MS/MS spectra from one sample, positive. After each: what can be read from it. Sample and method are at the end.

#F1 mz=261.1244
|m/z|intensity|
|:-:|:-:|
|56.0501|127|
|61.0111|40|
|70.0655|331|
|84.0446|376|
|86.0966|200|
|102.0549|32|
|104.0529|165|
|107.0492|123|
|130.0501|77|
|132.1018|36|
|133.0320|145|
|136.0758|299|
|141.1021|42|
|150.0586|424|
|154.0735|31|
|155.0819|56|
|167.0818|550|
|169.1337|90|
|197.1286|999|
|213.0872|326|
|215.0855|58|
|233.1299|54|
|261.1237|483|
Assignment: C14H17N2O3+; most likely C14H16N2O3 as [M+H]+. No structure assigned. Observed at 209 s.

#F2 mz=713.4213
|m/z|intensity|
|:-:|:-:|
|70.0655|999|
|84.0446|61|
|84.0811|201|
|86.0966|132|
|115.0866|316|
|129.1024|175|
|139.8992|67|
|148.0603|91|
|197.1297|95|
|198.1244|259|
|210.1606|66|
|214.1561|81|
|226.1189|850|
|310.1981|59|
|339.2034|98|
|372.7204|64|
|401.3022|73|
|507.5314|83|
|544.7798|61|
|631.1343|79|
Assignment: C32H57N8O10+; most likely C32H56N8O10 as [M+H]+. No structure assigned. Confidence 0.84. Observed at 210 s.
Fragment ions: 226.1189 C10H16N3O3+; 214.1561 C10H20N3O2+; 210.1606 C11H20N3O+; 198.1244 C9H16N3O2+; 197.1297 C10H17N2O2+; 148.0603 C5H10NO4+; 129.1024 C6H13N2O+; 115.0866 C5H11N2O+; 86.0966 C5H12N+; 84.0811 C5H10N+; 84.0446 C4H6NO+; 70.0655 C4H8N+

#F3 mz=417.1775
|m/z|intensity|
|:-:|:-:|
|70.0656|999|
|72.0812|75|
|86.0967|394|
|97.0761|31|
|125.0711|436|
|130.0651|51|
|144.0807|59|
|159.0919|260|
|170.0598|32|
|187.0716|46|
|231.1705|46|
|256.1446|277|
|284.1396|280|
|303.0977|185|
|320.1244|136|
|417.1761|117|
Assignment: [M+H]+ of C20H24N4O6; probably O=C(O)CC(NC(=O)C(Cc1c[nH]c2ccccc12)NC(=O)C1CCCN1)C(=O)O or a near isomer. Confidence 0.73. Observed at 212 s.
Ranked candidates for C20H24N4O6 [M+H]+: O=C(O)CC(NC(=O)C(Cc1c[nH]c2ccccc12)NC(=O)C1CCCN1)C(=O)O (73%); none of these (27%)
Fragment ions: 417.1761 C20H25N4O6+ precursor; 320.1244 C15H18N3O5+ (loss of C5H7NO); 303.0977 C15H15N2O5+ (loss of C5H10N2O); 284.1396 C16H18N3O2+ (loss of C4H7NO4); 256.1446 C15H18N3O+ (loss of C5H7NO5); 187.0716 C7H11N2O4+; 159.0919 C10H11N2+; 144.0807 C10H10N+; 130.0651 C9H8N+; 125.0711 C6H9N2O+; 86.0967 C5H12N+; 72.0812 C4H10N+; 70.0656 C4H8N+

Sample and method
Source given for the study: 818|Bacteroides thetaiotaomicron
MS platform: Q Exactive
Medium: PSB
Treatment: Onions extract
Time: 0 h
Extract: C18 SPE, methanol-water (1:1)
Method: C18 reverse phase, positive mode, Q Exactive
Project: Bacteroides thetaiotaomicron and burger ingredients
